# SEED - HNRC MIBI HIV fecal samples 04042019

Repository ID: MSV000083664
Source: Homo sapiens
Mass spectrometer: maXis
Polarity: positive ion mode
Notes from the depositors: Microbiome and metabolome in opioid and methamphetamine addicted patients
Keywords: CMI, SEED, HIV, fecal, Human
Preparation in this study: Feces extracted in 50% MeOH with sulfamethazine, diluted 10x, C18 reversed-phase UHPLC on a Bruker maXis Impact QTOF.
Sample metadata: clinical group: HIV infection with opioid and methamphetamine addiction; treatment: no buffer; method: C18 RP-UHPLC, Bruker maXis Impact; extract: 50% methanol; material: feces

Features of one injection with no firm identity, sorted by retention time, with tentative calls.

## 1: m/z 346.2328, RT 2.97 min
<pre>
301.1167 = 10
241.0947 = 13
233.1507 = 10 C13H19N3O+•
187.1428 = 100 C9H19N2O2+ (C7H13NO3 lost)
142.1230 = 13
132.1003 = 12 C6H14NO2+
129.1015 = 14 C6H13N2O+
110.0726 = 11
86.0959 = 39 C5H12N+
84.0798 = 20 C5H10N+
</pre>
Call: Ion formula probably C16H32N3O5+. Confidence 0.59.
Candidates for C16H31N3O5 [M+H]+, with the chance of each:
- 0.21 Thr-Ile-Ile, CCC(C)C(NC(=O)C(NC(=O)C(N)C(C)O)C(C)CC)C(=O)O
- 0.08 Thr-Leu-Ile, CCC(C)C(NC(=O)C(CC(C)C)NC(=O)C(N)C(C)O)C(=O)O
- 0.07 Ile-Thr-Ile, CCC(C)C(N)C(=O)NC(C(=O)NC(C(=O)O)C(C)CC)C(C)O
- 0.05 Thr-Ile-Leu, CCC(C)C(NC(=O)C(N)C(C)O)C(=O)NC(CC(C)C)C(=O)O
- 0.03 Leu-Thr-Leu, CC(C)CC(N)C(=O)NC(C(=O)NC(CC(C)C)C(=O)O)C(C)O
- 0.56 none of these

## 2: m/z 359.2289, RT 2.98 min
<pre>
200.1381 = 83 C9H18N3O2+ (C7H13NO3 lost)
183.1128 = 65
172.1162 = 16
166.0858 = 24 C9H12NO2+ (C7H19N3O3 lost)
155.1165 = 99 C8H15N2O+
141.1011 = 48 C7H13N2O+
138.0894 = 23
132.0994 = 21
120.0799 = 30 C8H10N+
86.0954 = 100 C5H12N+
</pre>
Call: C16H31N4O5+; most likely C16H30N4O5 as [M+H]+. No structure assigned. Class: Polypeptides. Confidence 0.96.
Candidates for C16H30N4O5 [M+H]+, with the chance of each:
- 0.30 Asn-Leu-Leu, CC(C)CC(NC(=O)C(CC(C)C)NC(=O)C(N)CC(N)=O)C(=O)O
- 0.70 none of these

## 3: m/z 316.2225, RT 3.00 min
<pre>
314.1513 = 5
245.1815 = 7
188.0697 = 19
185.1246 = 6
158.1372 = 7
157.1324 = 70 C8H17N2O+ (C7H13NO3 lost)
146.0581 = 4 C9H8NO+ (C6H22N2O3 lost)
130.0632 = 6
87.0978 = 6
86.0958 = 100 C5H12N+
</pre>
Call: C15H30N3O4+; most likely C15H29N3O4 as [M+H]+. No structure assigned. A better scan would help confirm this. Confidence 0.93.
Candidates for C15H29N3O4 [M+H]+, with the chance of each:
- 0.12 Leu-Ala-Leu, CC(C)CC(N)C(=O)NC(C)C(=O)NC(CC(C)C)C(=O)O
- 0.88 none of these

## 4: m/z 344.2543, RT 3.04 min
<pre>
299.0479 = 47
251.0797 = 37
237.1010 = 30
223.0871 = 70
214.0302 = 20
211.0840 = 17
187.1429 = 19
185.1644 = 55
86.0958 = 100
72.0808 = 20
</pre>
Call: Ion formula C17H34N3O4+; adduct and structure open. Much of the strong signal is not assigned to this ion.

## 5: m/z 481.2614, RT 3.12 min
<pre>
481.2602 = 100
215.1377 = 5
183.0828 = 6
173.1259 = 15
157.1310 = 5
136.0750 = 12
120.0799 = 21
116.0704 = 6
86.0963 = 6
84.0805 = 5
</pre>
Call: Low-mass fragments fit 136.0750 C8H10NO+, 120.0799 C8H10N+, 116.0704 C5H10NO2+, 86.0963 C5H12N+, 84.0805 C5H10N+. Commonly read as 136.0750 (tyrosine immonium), 120.0799 (phenylalanine immonium), 86.0963 (leucine or isoleucine immonium), though other structures fit.

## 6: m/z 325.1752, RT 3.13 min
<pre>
182.0800 = 15 C9H12NO3+ (C7H13NO2 lost)
165.0721 = 10
164.0697 = 100 C9H10NO2+ (C7H15NO3 lost)
137.0771 = 3
136.0745 = 42 C8H10NO+ (C8H15NO4 lost)
126.0902 = 4
124.0742 = 4 C7H10NO+
83.0853 = 3
</pre>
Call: Ion formula probably C16H25N2O5+. The call may need more than this one scan. Confidence 0.72.

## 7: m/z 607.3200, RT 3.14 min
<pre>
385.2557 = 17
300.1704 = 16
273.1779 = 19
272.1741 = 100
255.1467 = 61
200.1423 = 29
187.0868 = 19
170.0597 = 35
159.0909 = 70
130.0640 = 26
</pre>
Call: Low-mass fragments fit 159.0909 C10H11N2+, 130.0640 C9H8N+. Commonly read as 159.0909 (tryptophan immonium), 130.0640 (indole methylene), though other structures fit.

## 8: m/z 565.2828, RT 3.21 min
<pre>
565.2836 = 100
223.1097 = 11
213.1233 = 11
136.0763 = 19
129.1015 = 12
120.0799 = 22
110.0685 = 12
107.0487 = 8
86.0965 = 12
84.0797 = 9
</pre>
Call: Low-mass fragments fit 129.1015 C6H13N2O+, 120.0799 C8H10N+, 107.0487 C7H7O+, 86.0965 C5H12N+, 84.0797 C5H10N+. Commonly read as 120.0799 (phenylalanine immonium), 86.0965 (leucine or isoleucine immonium), 84.0797 (lysine or pipecolate immonium), though other structures fit.

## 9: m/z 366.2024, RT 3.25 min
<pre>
201.1215 = 4
174.1299 = 8
173.1272 = 100 C8H17N2O2+ (C10H11NO3 lost)
166.0854 = 8 C9H12NO2+
128.1070 = 9 C7H14NO+
121.0830 = 4
120.0803 = 19 C8H10N+
87.0983 = 3
87.0556 = 6 C3H7N2O+
86.0955 = 30 C5H12N+
</pre>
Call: Tentatively Ser-Leu-Phe, CC(C)CC(NC(=O)C(N)CO)C(=O)NC(Cc1ccccc1)C(=O)O or a related isomer (C18H27N3O5, [M+H]+). Confidence 0.53.
Candidates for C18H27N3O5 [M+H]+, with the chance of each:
- 0.26 Ser-Leu-Phe, CC(C)CC(NC(=O)C(N)CO)C(=O)NC(Cc1ccccc1)C(=O)O
- 0.07 Ser-Ile-Phe, CCC(C)C(NC(=O)C(N)CO)C(=O)NC(Cc1ccccc1)C(=O)O
- 0.67 none of these

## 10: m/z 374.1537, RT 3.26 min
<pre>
374.1544 = 8 C19H24N3O3S+ (precursor)
269.0729 = 11 C15H13N2OS+ (C4H11NO2 lost)
222.1071 = 14
221.1065 = 100
217.1348 = 12
180.1032 = 6 C7H18NO2S+ (C12H6N2O lost)
173.1079 = 6
172.1139 = 13 C9H18NS+
161.1077 = 11
120.0795 = 17 C8H10N+
</pre>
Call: Ion formula probably C19H24N3O3S+. A better scan would help confirm this. Confidence 0.59.

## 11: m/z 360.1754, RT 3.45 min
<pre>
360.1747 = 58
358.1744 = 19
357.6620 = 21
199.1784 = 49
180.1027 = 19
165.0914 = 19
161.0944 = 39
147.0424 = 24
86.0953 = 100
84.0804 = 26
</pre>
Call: Low-mass fragments fit 86.0953 C5H12N+, 84.0804 C5H10N+. Commonly read as 86.0953 (leucine or isoleucine immonium), 84.0804 (lysine or pipecolate immonium), though other structures fit.

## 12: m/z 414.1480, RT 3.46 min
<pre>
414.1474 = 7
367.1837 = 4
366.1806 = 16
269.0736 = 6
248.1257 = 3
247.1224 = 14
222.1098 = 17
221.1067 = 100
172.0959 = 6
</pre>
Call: C21H24N3O4S+; most likely C21H23N3O4S as [M+H]+. No structure assigned.

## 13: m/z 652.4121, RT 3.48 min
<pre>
203.1015 = 15
177.1104 = 42 C8H17O4+
159.0940 = 13
136.0755 = 14
134.0868 = 16
133.0844 = 100 C6H13O3+
120.0792 = 23
89.0589 = 37 C4H9O2+
86.0957 = 21
84.0793 = 17
</pre>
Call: Ion formula probably C28H62NO15+. Confidence 0.76.

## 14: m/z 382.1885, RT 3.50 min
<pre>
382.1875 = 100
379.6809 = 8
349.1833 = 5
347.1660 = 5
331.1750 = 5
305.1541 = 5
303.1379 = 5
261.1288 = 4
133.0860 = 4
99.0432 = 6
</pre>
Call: Low-mass fragments fit 99.0432 C5H7O2+.

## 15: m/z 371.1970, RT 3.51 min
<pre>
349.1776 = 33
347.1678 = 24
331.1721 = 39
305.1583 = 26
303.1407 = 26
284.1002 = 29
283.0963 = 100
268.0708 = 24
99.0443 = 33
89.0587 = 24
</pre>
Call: Low-mass fragments fit 89.0587 C4H9O2+. Commonly read as 89.0587 (polyethylene glycol unit), though other structures fit.

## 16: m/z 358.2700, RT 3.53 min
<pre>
277.0924 = 12
251.0835 = 11
245.1857 = 13
199.1798 = 40 C11H23N2O+ (C7H13NO3 lost)
189.0411 = 10
180.1023 = 12
177.1135 = 12
133.0867 = 21
86.0958 = 100 C5H12N+
83.0856 = 11 C6H11+
</pre>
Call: Ion formula probably C18H36N3O4+. Confidence 0.56.
Candidates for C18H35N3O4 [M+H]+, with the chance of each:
- 0.29 Leu-leu-leu, CC(C)CC(N)C(=O)NC(CC(C)C)C(=O)NC(CC(C)C)C(=O)O
- 0.04 Ile-Ile-Ile, CCC(C)C(N)C(=O)NC(C(=O)NC(C(=O)O)C(C)CC)C(C)CC
- 0.04 Leu-Ile-Ile, CCC(C)C(NC(=O)C(NC(=O)C(N)CC(C)C)C(C)CC)C(=O)O
- 0.03 Ile-Ile-Leu, CCC(C)C(N)C(=O)NC(C(=O)NC(CC(C)C)C(=O)O)C(C)CC
- 0.60 none of these

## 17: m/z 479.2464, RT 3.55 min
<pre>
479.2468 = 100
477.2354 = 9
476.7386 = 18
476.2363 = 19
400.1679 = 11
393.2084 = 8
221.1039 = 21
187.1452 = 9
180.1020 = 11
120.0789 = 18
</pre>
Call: Unknown.

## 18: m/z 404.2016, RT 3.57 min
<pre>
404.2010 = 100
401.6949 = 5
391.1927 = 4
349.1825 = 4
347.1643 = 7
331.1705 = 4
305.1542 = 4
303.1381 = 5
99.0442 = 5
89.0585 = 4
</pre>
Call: Low-mass fragments fit 89.0585 C4H9O2+. Commonly read as 89.0585 (polyethylene glycol unit), though other structures fit.

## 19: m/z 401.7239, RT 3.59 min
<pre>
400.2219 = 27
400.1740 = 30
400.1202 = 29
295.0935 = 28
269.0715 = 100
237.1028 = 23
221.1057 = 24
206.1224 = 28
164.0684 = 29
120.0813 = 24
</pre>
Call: Not annotated.

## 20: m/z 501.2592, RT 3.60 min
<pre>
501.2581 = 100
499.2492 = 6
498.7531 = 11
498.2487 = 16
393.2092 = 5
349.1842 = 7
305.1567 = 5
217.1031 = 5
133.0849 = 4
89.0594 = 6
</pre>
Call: Low-mass fragments fit 133.0849 C6H13O3+, 89.0594 C4H9O2+. Commonly read as 133.0849 (polyethylene glycol unit), 89.0594 (polyethylene glycol unit), though other structures fit.

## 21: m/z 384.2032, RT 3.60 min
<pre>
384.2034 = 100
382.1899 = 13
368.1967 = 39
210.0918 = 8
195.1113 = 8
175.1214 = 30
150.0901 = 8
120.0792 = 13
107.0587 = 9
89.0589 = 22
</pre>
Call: Ion formula probably C23H27N3NaO+. A better scan would help confirm this.

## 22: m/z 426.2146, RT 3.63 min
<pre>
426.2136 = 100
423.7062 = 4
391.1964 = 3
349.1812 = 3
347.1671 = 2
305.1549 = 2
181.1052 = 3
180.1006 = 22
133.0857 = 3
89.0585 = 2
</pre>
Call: Low-mass fragments fit 133.0857 C6H13O3+, 89.0585 C4H9O2+.

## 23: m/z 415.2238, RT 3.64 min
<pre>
393.2078 = 30
391.1924 = 34
305.1577 = 26
273.1396 = 24
272.1403 = 100 C20H18N+ (C3H13NO5 lost)
170.0581 = 38 C11H8NO+
159.0907 = 39 C10H11N2+
133.0849 = 30
120.0799 = 39 C8H10N+
89.0595 = 48
</pre>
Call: Ion formula probably C23H31N2O5+. A better scan would help confirm this. Confidence 0.68.
Candidates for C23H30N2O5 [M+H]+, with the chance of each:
- 0.12 COc1cc(CCC(=O)NCCCCNC(=O)CCc2ccc(O)cc2)ccc1O (in silico)
- 0.88 none of these

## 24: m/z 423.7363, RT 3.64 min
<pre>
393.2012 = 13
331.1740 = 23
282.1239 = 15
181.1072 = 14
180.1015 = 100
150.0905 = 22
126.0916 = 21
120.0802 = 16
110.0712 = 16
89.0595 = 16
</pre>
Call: Low-mass fragments fit 150.0905 C9H12NO+, 120.0802 C8H10N+, 89.0595 C4H9O2+. Commonly read as 120.0802 (phenylalanine immonium), 89.0595 (polyethylene glycol unit), though other structures fit.

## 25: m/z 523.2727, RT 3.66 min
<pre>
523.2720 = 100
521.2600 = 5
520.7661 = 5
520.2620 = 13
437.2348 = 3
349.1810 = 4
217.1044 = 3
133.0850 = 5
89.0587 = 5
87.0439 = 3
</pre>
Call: Low-mass fragments fit 133.0850 C6H13O3+, 89.0587 C4H9O2+, 87.0439 C4H7O2+. Commonly read as 133.0850 (polyethylene glycol unit), 89.0587 (polyethylene glycol unit), though other structures fit.

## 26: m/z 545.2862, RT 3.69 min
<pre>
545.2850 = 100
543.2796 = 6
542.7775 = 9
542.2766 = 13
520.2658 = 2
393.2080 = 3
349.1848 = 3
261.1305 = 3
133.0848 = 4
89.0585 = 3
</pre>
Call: Low-mass fragments fit 89.0585 C4H9O2+. Commonly read as 89.0585 (polyethylene glycol unit), though other structures fit.

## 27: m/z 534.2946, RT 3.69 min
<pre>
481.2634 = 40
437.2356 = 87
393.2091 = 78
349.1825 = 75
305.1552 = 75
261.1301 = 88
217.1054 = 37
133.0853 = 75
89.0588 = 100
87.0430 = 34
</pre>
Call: Low-mass fragments fit 133.0853 C6H13O3+, 89.0588 C4H9O2+, 87.0430 C4H7O2+. Commonly read as 133.0853 (polyethylene glycol unit), 89.0588 (polyethylene glycol unit), though other structures fit.

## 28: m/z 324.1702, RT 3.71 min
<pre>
324.1700 = 100 C19H22N3O2+ (precursor)
280.1156 = 6
279.1122 = 33 C17H15N2O2+ (C2H7N lost)
253.1279 = 12
252.1245 = 75 C16H16N2O+•
251.1174 = 62 C16H15N2O+ (C3H7NO lost)
237.1016 = 4 C15H13N2O+ (C4H9NO lost)
</pre>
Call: Tentatively COc1ccc(-c2nc3ccc(C)cn3c2CC(=O)N(C)C)cc1 or a related isomer (C19H21N3O2, [M+H]+). Confidence 0.52.
Candidates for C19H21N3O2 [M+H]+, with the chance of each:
- 0.13 COc1ccc(-c2nc3ccc(C)cn3c2CC(=O)N(C)C)cc1
- 0.06 Cc1ccc(-c2[nH]c3cc(=O)c(C)cn3c2CC(=O)N(C)C)cc1
- 0.05 Cc1ccc(-c2nc3c(O)cc(C)cn3c2CC(=O)N(C)C)cc1
- 0.76 none of these

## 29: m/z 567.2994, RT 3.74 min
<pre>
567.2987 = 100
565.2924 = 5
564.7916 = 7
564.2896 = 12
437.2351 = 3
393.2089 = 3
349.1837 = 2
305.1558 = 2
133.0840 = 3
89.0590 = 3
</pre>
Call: Low-mass fragments fit 89.0590 C4H9O2+. Commonly read as 89.0590 (polyethylene glycol unit), though other structures fit.

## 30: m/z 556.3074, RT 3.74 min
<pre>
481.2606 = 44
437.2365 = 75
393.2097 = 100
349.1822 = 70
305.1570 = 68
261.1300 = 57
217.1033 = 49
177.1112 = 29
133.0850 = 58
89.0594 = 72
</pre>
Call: Low-mass fragments fit 133.0850 C6H13O3+, 89.0594 C4H9O2+. Commonly read as 133.0850 (polyethylene glycol unit), 89.0594 (polyethylene glycol unit), though other structures fit.

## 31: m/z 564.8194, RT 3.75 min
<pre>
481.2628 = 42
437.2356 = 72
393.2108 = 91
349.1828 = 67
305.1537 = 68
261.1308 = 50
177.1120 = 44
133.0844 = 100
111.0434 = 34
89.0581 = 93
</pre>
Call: Low-mass fragments fit 111.0434 C6H7O2+.

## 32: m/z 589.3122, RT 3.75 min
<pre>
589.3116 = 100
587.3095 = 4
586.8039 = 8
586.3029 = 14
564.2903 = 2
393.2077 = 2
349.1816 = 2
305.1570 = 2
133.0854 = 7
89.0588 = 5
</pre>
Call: Low-mass fragments fit 133.0854 C6H13O3+, 89.0588 C4H9O2+. Commonly read as 133.0854 (polyethylene glycol unit), 89.0588 (polyethylene glycol unit), though other structures fit.

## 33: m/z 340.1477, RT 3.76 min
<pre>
340.1471 = 12 C19H22N3OS+ (precursor)
279.0942 = 27 C17H15N2S+ (C2H7NO lost)
254.0817 = 17
253.0788 = 100 C15H13N2S+ (C4H9NO lost)
247.1226 = 13
222.1111 = 9
221.1068 = 46 C15H13N2+ (C4H9NOS lost)
211.0397 = 6
210.0368 = 34
114.0902 = 5 C6H12NO+
</pre>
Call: [M+H]+ of C19H21N3OS; best candidate, uncertain: Quetiapine Hydroxy Impurity, OCCN1CCN(C2=Nc3ccccc3Sc3ccccc32)CC1. Confidence 0.69.
Candidates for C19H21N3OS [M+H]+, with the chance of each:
- 0.69 Quetiapine Hydroxy Impurity, OCCN1CCN(C2=Nc3ccccc3Sc3ccccc32)CC1
- 0.03 [CH2-][S+]1C2=C(C=C=C2)C(N2CCN(CCO)CC2)=Nc2ccccc21 (in silico)
- 0.28 none of these

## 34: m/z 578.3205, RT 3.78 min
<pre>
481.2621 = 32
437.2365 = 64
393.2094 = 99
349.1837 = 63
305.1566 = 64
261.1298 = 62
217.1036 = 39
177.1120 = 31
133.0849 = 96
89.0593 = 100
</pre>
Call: Low-mass fragments fit 133.0849 C6H13O3+, 89.0593 C4H9O2+. Commonly read as 133.0849 (polyethylene glycol unit), 89.0593 (polyethylene glycol unit), though other structures fit.
